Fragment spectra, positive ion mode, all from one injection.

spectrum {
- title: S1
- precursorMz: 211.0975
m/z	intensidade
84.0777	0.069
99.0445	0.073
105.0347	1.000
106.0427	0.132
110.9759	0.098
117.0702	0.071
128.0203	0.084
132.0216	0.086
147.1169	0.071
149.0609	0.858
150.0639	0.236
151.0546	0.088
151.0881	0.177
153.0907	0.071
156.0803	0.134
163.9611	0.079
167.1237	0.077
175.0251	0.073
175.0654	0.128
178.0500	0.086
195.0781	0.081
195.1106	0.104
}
Ion formula probably C11H15O4+. Retention time: 0.7 min.

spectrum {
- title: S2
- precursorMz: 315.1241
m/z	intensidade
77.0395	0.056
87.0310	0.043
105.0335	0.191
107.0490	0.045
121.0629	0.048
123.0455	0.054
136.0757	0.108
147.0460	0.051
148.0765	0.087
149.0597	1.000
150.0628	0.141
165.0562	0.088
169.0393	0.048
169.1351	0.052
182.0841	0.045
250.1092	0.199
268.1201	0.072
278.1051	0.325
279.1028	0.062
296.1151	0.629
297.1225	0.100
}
Ion formula C18H19O5+; adduct and structure open. This scan alone may not settle the call. Some main peaks are unassigned, so the spectrum may be mixed. Retention time: 0.7 min.

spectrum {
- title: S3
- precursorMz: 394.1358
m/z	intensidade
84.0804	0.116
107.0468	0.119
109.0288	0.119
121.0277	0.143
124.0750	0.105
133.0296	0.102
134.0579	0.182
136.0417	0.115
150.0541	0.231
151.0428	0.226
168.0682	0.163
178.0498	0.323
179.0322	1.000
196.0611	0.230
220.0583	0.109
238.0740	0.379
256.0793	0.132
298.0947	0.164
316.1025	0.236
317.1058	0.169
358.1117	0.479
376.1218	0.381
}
Ion formula C15H24NO11+; adduct and structure open. This scan alone may not settle the call. Retention time: 0.7 min.

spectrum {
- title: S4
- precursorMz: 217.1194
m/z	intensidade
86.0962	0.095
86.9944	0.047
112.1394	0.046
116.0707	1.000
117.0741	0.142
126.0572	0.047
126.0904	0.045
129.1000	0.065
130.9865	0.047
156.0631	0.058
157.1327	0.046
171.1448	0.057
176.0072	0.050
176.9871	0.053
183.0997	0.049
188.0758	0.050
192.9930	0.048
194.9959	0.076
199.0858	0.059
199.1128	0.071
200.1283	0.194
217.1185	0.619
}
Fragment formulas: 116.0707 C5H10NO2+, 86.0962 C5H12N+. Ion C9H17N2O4+, likely [M+H]+ of C9H16N2O4; structure open. Class: Carboxylic acids and derivatives. (p = 0.84). Retention time: 0.7 min.
Ranked candidates for C9H16N2O4 [M+H]+: 10% 2,5-Bis(acetylamino)pentanoic acid, CC(=O)NCCCC(NC(C)=O)C(=O)O | 90% not listed

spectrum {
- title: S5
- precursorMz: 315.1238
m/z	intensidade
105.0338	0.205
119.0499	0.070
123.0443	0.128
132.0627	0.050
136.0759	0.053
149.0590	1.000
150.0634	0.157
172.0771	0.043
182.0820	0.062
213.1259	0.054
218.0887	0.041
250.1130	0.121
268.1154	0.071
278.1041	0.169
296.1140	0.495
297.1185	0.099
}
Ion C18H19O5+, likely [M+H]+ of C18H18O5; structure open. This scan alone may not settle the call. (p = 0.78). Retention time: 0.7 min.
Ranked candidates for C18H18O5 [M+H]+: 31% Diethylene glycol dibenzoate, O=C(OCCOCCOC(=O)c1ccccc1)c1ccccc1 | 69% not listed

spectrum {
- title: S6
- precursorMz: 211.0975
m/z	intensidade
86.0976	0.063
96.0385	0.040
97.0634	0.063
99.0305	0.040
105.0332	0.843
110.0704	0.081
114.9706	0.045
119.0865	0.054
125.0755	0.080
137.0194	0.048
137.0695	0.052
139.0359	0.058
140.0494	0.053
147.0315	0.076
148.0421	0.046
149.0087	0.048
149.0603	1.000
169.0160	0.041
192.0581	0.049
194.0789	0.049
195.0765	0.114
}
Fragment formulas: 149.0603 C9H9O2+, 119.0865 C9H11+, 105.0332 C7H5O+. Ion C11H15O4+, likely [M+H]+ of C11H14O4; structure open. (p = 0.78). Retention time: 0.7 min.
Ranked candidates for C11H14O4 [M+H]+: 32% 2-(2-Hydroxyethoxy)ethyl benzoate, O=C(OCCOCCO)c1ccccc1 | 5% 2-(methoxymethoxy)ethyl benzoate, COCOCCOC(=O)c1ccccc1 | 63% not listed

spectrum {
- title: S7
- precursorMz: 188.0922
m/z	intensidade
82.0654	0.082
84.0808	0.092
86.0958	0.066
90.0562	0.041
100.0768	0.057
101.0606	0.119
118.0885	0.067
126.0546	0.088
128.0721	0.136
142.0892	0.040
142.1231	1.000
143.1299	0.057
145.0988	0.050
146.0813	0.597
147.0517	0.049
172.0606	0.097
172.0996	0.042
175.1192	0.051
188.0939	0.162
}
Neutral losses: C2H2O to 146.0813. Ion formula C8H14NO4+; adduct and structure open. This scan alone may not settle the call. Retention time: 0.7 min.

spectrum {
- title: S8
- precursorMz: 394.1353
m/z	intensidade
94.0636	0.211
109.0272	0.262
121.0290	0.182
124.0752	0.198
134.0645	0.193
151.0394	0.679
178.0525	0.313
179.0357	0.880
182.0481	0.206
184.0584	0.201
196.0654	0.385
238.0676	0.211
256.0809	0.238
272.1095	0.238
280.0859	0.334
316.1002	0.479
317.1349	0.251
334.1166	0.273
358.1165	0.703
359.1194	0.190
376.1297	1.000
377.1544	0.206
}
Ion formula C15H24NO11+; adduct and structure open. This scan alone may not settle the call. Retention time: 0.7 min.

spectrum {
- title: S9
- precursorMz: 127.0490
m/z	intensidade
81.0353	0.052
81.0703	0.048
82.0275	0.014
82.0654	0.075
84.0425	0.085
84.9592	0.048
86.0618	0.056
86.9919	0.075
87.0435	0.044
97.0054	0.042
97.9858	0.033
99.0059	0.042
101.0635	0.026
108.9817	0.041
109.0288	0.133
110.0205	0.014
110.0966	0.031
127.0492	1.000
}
Neutral losses: HNCO to 84.0425, CH3NO to 82.0275. Formula: undetermined. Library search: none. Retention time: 0.7 min.

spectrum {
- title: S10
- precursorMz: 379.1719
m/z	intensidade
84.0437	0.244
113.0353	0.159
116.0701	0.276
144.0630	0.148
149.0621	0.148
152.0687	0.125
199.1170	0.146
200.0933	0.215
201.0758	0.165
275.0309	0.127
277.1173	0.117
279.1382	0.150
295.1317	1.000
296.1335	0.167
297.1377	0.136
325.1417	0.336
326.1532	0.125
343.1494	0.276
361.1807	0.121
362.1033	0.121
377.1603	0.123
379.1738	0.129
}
Neutral losses: 2 H2O to 343.1494. Ion formula probably C15H27N2O9+. This scan alone may not settle the call. Retention time: 0.7 min.

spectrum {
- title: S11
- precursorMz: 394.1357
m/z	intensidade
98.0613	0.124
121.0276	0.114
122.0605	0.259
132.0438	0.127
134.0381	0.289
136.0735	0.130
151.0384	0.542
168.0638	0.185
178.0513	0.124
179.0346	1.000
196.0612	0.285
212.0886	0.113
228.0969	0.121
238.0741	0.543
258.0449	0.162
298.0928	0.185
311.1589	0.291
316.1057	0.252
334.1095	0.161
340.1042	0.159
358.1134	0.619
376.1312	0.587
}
Neutral losses: 2 H2O to 358.1134, 3 H2O to 340.1042. Fragments: 358.1134 C15H20NO9+, 298.0928 C13H16NO7+, 258.0449 C6H12NO10+, 196.0612 C9H10NO4+, 179.0346 C9H7O4+, 151.0384 C8H7O3+. Ion formula probably C15H24NO11+. (p = 0.55). Retention time: 0.7 min.

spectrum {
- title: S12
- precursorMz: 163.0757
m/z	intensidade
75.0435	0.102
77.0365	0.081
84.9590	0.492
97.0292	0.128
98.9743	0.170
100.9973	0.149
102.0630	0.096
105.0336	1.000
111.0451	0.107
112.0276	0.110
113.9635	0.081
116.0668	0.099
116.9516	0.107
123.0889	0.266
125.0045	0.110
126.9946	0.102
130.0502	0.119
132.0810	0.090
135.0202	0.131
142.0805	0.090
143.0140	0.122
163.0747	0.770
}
Assigned ions: 111.0451 C6H7O2+, 105.0336 C7H5O+, 97.0292 C5H5O2+. Ion formula probably C10H11O2+. Possibly formed in the source. Retention time: 0.7 min.

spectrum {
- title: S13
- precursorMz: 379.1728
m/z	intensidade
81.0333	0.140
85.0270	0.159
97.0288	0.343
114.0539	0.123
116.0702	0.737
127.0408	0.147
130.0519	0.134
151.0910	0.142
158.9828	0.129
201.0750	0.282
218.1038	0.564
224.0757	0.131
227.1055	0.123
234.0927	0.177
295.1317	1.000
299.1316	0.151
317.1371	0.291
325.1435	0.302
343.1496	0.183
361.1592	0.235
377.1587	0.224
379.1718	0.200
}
Ion formula probably C15H27N2O9+. This scan alone may not settle the call. Retention time: 0.7 min.

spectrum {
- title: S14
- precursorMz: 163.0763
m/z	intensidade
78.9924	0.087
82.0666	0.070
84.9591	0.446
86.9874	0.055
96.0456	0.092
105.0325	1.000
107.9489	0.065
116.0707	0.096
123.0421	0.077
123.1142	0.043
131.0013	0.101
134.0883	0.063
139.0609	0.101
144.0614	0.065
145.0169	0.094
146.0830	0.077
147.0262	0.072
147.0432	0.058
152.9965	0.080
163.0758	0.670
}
Ion formula C10H11O2+; adduct and structure open. This scan alone may not settle the call. Retention time: 0.7 min.

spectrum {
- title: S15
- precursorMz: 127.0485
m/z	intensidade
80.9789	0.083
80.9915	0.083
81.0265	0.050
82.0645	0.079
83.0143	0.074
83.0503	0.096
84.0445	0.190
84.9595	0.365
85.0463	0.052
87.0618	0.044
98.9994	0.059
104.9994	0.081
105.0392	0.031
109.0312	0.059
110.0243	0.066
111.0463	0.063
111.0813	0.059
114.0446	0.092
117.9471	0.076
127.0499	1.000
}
Fragments with one fitting formula: 84.0445 C4H6NO+. Formula: undetermined. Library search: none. Retention time: 0.7 min.

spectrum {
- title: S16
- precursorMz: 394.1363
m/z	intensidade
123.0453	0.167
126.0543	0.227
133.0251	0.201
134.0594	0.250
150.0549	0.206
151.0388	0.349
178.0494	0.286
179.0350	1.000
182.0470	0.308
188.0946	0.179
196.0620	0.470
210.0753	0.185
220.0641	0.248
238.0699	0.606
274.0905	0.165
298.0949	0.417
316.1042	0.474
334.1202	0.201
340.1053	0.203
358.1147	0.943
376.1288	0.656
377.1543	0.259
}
Neutral losses: 2 H2O to 358.1147. Ion formula probably C15H24NO11+. This scan alone may not settle the call. Retention time: 0.7 min.

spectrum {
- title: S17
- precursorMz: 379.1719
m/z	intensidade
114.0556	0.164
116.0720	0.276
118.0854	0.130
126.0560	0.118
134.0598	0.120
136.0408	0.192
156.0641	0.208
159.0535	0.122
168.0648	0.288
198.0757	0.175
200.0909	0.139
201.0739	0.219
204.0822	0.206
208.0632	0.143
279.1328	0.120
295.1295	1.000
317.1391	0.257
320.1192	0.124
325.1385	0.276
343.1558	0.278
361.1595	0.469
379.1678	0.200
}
Neutral losses: 3 H2O to 325.1385. Ion formula probably C15H27N2O9+. This scan alone may not settle the call. (p = 0.85). Retention time: 0.7 min.
Ranked candidates for C15H26N2O9 [M+H]+: 10% CC(=O)NC(C(C)O)C1OC(O)(C(=O)O)CC(O)C1NC(=O)CC(C)O | 10% CC(=O)NC1C(O)CC(O)(C(=O)NCC(C)C=O)OC1C(O)C(O)CO | 4% CC(=O)NC1C(O)CC(O)(C(=O)O)OC1C(NC(=O)CC(C)O)C(C)O | 3% CC(=O)NC1C(O)CC(O)(C(=O)O)OC1C(NC(=O)CCCO)C(C)O | 73% not listed

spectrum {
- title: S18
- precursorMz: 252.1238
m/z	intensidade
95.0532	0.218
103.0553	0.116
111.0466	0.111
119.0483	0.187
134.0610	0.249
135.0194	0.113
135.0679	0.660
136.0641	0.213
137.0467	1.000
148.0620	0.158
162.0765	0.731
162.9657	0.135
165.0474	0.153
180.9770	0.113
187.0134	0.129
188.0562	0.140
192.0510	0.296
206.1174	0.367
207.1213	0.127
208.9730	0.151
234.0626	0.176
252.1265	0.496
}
Neutral losses: CH2O2 to 206.1174. Main product ions: 206.1174 C12H16NO2+, 162.0765 C6H12NO4+. Ion C13H18NO4+, likely [M+H]+ of C13H17NO4; structure open. (p = 0.79). Retention time: 0.7 min.

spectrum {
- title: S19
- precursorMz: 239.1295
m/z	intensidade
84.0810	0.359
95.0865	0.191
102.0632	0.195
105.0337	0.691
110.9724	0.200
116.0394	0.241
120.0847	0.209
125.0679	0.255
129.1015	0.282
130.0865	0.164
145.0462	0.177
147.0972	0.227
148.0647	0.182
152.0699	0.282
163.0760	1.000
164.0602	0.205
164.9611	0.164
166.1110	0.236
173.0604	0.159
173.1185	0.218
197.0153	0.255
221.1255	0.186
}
Neutral losses: C3H9NO2 to 148.0647. Fragments with one fitting formula: 84.0810 C5H10N+. Formula: undetermined. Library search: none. Retention time: 0.7 min.

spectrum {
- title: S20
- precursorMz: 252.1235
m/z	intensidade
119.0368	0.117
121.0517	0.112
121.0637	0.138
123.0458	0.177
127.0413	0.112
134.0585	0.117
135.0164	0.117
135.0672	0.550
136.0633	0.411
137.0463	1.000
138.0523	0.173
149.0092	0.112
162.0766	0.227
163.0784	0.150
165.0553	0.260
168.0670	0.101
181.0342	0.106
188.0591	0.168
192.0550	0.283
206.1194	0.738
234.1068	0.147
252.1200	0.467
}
Ion formula probably C13H18NO4+. Retention time: 0.7 min.

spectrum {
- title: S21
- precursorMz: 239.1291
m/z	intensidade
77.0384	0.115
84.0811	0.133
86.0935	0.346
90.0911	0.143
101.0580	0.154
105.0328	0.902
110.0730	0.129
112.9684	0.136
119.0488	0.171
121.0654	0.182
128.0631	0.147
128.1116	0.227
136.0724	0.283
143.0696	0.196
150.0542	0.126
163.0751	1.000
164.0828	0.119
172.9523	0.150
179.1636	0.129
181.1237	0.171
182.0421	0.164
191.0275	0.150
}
Fragments with one fitting formula: 121.0654 C8H9O+, 84.0811 C5H10N+, 77.0384 C6H5+. Formula: undetermined. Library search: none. Retention time: 0.8 min.

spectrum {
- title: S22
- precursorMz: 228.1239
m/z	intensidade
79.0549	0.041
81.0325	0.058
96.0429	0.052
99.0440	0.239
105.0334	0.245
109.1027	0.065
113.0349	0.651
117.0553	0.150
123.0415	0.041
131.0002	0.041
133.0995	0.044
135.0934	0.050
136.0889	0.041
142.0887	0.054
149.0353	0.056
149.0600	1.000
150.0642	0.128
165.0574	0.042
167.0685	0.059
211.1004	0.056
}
Fragments: 149.0600 C9H9O2+, 117.0553 C5H9O3+, 105.0334 C7H5O+, 99.0440 C5H7O2+. Ion formula probably C11H18NO4+. (p = 0.89). Retention time: 0.8 min.

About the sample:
Source: Homo sapiens
Mass spectrometer: maXis
Preparation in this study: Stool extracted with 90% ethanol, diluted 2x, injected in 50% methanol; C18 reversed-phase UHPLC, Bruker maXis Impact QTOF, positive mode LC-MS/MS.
Study design: Fecal metabolomics of infants, comparing those who responded to rotavirus vaccine with those who did not. Stool extracts were profiled by untargeted LC-MS/MS alongside blanks and pooled QC samples.
Treatment: antibiotic use: <6 months
Clinical group: rotavirus vaccine non-responder
Material: stool
Extract: 90% ethanol
Cesarean delivery: No
Project: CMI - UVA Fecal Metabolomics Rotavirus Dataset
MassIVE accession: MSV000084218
